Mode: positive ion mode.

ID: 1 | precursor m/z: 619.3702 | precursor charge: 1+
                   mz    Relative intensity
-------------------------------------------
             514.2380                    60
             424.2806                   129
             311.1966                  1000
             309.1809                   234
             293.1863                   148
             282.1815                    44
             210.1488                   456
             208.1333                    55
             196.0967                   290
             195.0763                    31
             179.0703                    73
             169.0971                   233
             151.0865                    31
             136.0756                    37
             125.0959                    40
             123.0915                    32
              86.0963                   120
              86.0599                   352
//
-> Ion formula probably C32H51N4O8+. RT 7.7 min.

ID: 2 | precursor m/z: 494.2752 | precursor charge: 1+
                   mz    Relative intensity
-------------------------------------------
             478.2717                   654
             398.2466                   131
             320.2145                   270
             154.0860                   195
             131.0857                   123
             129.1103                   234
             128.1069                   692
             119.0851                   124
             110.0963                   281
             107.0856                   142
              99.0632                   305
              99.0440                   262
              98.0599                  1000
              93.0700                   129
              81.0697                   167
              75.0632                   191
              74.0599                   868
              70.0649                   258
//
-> Ion formula probably C26H40NO8+. RT 5.6 min.

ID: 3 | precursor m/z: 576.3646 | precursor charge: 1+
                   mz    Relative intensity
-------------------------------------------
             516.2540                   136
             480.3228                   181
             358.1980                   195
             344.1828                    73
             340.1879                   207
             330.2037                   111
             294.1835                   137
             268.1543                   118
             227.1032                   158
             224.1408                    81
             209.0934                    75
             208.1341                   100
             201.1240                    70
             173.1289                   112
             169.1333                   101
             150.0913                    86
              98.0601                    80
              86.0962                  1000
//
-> Low-mass fragments fit 173.1289 C8H17N2O2+, 169.1333 C9H17N2O+, 150.0913 C9H12NO+, 98.0601 C5H8NO+, 86.0962 C5H12N+. Commonly read as 86.0962 (leucine or isoleucine immonium), though other structures fit. Candidate ion formulas, none certain: C31H50N3O7+ 0.24. RT 5.6 min.

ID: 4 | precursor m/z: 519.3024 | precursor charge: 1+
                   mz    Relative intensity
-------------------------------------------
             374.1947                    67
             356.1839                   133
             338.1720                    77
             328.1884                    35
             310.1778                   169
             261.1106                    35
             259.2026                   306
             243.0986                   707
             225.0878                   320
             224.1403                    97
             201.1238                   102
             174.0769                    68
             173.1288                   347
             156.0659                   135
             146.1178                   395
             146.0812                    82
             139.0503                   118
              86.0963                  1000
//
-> Low-mass fragments fit 173.1288 C8H17N2O2+, 156.0659 C7H10NO3+, 146.1178 C7H16NO2+, 139.0503 C6H7N2O2+, 86.0963 C5H12N+. Commonly read as 86.0963 (leucine or isoleucine immonium), though other structures fit. RT 5.9 min.

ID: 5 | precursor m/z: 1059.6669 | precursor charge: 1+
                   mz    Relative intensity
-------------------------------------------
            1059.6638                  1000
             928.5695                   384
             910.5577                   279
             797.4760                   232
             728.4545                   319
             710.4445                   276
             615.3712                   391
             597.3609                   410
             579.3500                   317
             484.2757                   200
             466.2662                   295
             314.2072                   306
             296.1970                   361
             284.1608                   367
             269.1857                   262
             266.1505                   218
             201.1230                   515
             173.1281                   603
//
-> Low-mass fragments fit 173.1281 C8H17N2O2+. RT 7.0 min.

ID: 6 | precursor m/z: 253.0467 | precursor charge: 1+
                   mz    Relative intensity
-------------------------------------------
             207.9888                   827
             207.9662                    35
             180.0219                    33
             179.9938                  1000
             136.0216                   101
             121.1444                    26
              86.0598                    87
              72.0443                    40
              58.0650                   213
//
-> Mass differences fit C2H7N to 207.9888. Tentatively 2-(1,3-benzothiazol-2-ylsulfanyl)-N,N-dimethylacetamide, CN(C)C(=O)CSc1nc2ccccc2s1 (C11H12N2OS2, [M+H]+). Class: Benzothiazoles. RT 7.0 min.
Candidates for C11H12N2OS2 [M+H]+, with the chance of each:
2-(1,3-benzothiazol-2-ylsulfanyl)-N,N-dimethylacetamide, CN(C)C(=O)CSc1nc2ccccc2s1 (0.61)
something else (0.39)

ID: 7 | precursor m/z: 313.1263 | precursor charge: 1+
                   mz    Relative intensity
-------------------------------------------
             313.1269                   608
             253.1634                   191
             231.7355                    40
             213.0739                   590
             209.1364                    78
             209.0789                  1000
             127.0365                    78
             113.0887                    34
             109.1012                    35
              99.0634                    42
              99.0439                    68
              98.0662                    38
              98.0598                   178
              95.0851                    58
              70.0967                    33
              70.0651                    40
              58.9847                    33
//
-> Tentatively COC(=O)CC(C)OC(=O)CC(C)OC(=O)CC(C)O (C13H22O7, [M+Na]+). RT 6.0 min.
Candidates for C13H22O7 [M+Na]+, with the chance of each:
COC(=O)CC(C)OC(=O)CC(C)OC(=O)CC(C)O (0.58)
something else (0.42)

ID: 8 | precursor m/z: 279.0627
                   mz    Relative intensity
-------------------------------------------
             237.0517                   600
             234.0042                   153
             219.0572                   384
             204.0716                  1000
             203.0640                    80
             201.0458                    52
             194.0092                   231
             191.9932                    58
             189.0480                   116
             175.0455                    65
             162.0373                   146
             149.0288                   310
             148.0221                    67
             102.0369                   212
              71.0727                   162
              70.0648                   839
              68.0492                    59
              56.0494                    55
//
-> Mass differences fit C2H2O to 237.0517, C2H7N to 234.0042. Low-mass fragments fit 70.0648 C4H8N+, 68.0492 C4H6N+, 56.0494 C3H6N+. Commonly read as 70.0648 (proline immonium), though other structures fit. Candidate ion formulas, none certain: C13H15N2OS2+ 0.42. RT 7.1 min.

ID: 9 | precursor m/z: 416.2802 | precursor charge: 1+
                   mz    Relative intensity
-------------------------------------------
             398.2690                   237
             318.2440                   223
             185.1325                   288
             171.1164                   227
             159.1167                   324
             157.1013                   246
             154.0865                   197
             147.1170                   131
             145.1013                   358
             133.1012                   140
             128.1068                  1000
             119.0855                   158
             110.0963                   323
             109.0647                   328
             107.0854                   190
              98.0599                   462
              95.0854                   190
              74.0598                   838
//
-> Mass differences fit H2O to 398.2690. Tentatively CC(C=CC1CC2(CCO1)OC2C)=CCC1OC(C)C(NC(=O)C=CC(C)O)CC1C or a related isomer (C25H39NO5, [M+H-H2O]+). RT 7.4 min.

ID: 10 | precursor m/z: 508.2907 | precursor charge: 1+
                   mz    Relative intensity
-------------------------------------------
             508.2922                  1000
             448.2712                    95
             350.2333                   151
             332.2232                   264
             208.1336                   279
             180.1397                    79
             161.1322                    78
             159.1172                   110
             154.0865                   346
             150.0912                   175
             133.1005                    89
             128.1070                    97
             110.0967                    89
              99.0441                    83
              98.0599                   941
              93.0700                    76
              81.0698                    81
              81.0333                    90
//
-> [M+H]+ of C27H41NO8; probably CC(=O)OC(C)C=CC(=O)NC1CC(C)C(CC=C(C)C=CC2OC(C)(O)CC3(CO3)C2O)OC1C or a near isomer. RT 7.2 min.

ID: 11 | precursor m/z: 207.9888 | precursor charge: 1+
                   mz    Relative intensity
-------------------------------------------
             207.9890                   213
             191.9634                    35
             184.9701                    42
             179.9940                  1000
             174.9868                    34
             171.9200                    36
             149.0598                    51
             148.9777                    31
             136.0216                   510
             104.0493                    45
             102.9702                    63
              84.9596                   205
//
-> Mass differences fit CO to 179.9940. Tentatively 2-(1,3-benzothiazol-2-ylsulfanyl)acetic acid, O=C(O)CSc1nc2ccccc2s1 (C9H7NO2S2, [M+H-H2O]+). Class: Benzothiazoles. RT 7.0 min.
Candidates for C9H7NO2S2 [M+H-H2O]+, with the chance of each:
2-(1,3-benzothiazol-2-ylsulfanyl)acetic acid, O=C(O)CSc1nc2ccccc2s1 (0.59)
something else (0.41)

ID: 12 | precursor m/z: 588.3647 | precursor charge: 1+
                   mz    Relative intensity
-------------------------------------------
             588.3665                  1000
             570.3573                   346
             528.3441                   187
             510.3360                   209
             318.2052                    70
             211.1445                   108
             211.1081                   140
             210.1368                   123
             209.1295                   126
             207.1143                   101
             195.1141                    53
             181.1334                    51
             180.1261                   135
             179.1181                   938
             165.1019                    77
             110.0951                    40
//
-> Mass differences fit C2H4O2 to 528.3441. Low-mass fragments fit 165.1019 C9H13N2O+. RT 6.5 min.

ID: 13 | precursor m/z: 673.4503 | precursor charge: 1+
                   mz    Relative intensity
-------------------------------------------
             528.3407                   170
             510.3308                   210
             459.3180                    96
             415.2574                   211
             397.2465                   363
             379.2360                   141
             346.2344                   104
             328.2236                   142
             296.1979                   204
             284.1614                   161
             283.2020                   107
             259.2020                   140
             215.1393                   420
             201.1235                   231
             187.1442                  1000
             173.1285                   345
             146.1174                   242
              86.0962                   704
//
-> Low-mass fragments fit 173.1285 C8H17N2O2+, 146.1174 C7H16NO2+, 86.0962 C5H12N+. Commonly read as 86.0962 (leucine or isoleucine immonium), though other structures fit. Candidate ion formulas, none certain: C32H61N6O9+ 0.14. RT 7.0 min.

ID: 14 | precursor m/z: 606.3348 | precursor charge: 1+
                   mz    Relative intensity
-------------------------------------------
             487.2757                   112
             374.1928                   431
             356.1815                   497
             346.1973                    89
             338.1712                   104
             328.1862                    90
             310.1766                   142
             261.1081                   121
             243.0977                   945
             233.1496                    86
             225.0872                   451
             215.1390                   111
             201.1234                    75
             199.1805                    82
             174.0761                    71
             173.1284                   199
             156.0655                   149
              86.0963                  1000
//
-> Low-mass fragments fit 174.0761 C7H12NO4+, 173.1284 C8H17N2O2+, 156.0655 C7H10NO3+, 86.0963 C5H12N+. Commonly read as 86.0963 (leucine or isoleucine immonium), though other structures fit. Candidate ion formulas, none certain: C26H48N5O11+ 0.22. RT 5.3 min.

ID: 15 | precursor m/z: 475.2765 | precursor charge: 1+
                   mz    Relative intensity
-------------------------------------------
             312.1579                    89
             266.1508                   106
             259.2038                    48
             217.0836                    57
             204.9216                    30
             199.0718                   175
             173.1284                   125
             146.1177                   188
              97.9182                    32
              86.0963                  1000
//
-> Low-mass fragments fit 173.1284 C8H17N2O2+, 146.1177 C7H16NO2+, 86.0963 C5H12N+. Commonly read as 86.0963 (leucine or isoleucine immonium), though other structures fit. Candidate ion formulas, none certain: C21H39N4O8+ 0.08. RT 5.9 min.

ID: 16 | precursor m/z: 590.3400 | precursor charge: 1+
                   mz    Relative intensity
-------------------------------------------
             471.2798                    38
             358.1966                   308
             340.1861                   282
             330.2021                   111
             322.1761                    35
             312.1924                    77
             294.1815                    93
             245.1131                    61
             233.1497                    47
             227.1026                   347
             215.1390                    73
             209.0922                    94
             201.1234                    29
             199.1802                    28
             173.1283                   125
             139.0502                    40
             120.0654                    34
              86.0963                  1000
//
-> Low-mass fragments fit 173.1283 C8H17N2O2+, 86.0963 C5H12N+. Commonly read as 86.0963 (leucine or isoleucine immonium), though other structures fit. Candidate ion formulas, none certain: C26H48N5O10+ 0.44. RT 6.1 min.

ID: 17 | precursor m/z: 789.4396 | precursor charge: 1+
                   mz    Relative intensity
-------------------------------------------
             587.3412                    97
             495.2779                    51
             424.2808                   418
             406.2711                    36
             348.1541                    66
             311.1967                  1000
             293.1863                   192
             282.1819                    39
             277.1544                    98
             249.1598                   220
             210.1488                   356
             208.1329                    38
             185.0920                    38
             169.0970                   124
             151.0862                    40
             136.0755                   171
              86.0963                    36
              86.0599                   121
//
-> Low-mass fragments fit 169.0970 C8H13N2O2+, 136.0755 C8H10NO+, 86.0599 C4H8NO+. Commonly read as 136.0755 (tyrosine immonium), though other structures fit. RT 5.9 min.

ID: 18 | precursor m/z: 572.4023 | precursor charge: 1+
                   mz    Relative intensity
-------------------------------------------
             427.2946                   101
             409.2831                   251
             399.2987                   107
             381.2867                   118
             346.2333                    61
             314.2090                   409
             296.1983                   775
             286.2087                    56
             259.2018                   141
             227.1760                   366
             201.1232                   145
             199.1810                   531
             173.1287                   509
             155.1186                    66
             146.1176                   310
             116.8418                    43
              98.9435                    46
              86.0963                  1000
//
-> Low-mass fragments fit 173.1287 C8H17N2O2+, 146.1176 C7H16NO2+, 86.0963 C5H12N+. Commonly read as 86.0963 (leucine or isoleucine immonium), though other structures fit. Candidate ion formulas, none certain: C28H54N5O7+ 0.12. RT 6.4 min.

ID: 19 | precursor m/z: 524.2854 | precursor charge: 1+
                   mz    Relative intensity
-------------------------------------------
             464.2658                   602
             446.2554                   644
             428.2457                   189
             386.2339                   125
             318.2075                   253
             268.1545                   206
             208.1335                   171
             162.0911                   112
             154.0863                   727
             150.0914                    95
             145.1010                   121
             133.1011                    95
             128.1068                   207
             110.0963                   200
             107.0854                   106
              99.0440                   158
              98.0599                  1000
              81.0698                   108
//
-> Likely formula C27H41NO9 ([M+H]+, ion C27H42NO9+). RT 6.9 min.
Candidates, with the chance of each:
CC(=O)OC(C)C=CC(=O)NC1CC(C)C(CC=C(C)C=CC2OC(C)(O)C(O)C3(CO3)C2O)OC1C as [M+H]+ (0.18)
CC(=O)OC(C)C=CC(=O)NC1CC(C)C(CC=C(C)C=CC2OC(C)(O)C(O)C(O)(CO)C2O)OC1C as [M+H-H2O]+ (0.09)
something else (0.73)

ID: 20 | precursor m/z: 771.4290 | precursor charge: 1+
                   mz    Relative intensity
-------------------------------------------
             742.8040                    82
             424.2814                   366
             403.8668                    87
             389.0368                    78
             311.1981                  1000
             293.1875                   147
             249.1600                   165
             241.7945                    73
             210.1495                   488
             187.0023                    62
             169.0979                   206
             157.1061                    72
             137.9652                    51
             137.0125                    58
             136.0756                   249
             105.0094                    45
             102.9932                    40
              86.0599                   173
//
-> Low-mass fragments fit 136.0756 C8H10NO+, 86.0599 C4H8NO+. Commonly read as 136.0756 (tyrosine immonium), though other structures fit. RT 5.9 min.

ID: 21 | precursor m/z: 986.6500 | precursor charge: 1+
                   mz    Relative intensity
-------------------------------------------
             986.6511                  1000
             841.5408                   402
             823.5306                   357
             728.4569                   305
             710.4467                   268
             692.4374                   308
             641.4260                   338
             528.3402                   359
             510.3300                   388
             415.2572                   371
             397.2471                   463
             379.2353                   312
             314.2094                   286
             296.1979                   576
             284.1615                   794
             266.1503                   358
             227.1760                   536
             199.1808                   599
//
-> No annotation. RT 7.5 min.

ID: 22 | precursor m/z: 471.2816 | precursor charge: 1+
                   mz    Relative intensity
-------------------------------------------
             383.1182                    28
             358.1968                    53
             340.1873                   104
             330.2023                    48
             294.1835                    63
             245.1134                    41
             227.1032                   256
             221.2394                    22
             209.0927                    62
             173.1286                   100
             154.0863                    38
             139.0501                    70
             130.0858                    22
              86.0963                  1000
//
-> Ion formula probably C22H39N4O7+. RT 6.1 min.

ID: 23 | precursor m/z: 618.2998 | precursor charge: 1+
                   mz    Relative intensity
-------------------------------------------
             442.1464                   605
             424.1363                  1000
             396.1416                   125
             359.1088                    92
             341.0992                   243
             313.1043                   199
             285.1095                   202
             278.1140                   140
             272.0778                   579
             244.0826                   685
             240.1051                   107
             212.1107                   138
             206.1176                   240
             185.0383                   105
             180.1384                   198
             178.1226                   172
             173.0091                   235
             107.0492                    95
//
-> Low-mass fragments fit 107.0492 C7H7O+. RT 6.6 min.

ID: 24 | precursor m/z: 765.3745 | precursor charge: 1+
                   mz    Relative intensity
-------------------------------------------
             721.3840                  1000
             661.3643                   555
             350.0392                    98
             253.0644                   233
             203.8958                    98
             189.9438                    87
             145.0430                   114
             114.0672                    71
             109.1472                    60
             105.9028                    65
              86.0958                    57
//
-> Mass differences fit CO2 to 721.3840. Low-mass fragments fit 86.0958 C5H12N+. RT 5.3 min.

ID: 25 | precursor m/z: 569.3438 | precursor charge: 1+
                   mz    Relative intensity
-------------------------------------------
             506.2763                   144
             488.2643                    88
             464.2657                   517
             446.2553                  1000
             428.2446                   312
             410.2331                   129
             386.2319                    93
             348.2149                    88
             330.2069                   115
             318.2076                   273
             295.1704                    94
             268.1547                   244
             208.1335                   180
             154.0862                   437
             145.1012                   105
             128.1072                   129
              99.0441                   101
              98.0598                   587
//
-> Likely formula C29H45NO9 ([M+NH4]+, ion C29H49N2O9+). RT 6.9 min.

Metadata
Organism: Burkholderia
Acquired on: Orbitrap ID-X
Method: Orbitrap ID-X LC-MS/MS
Extract: methanol pellet extraction
Data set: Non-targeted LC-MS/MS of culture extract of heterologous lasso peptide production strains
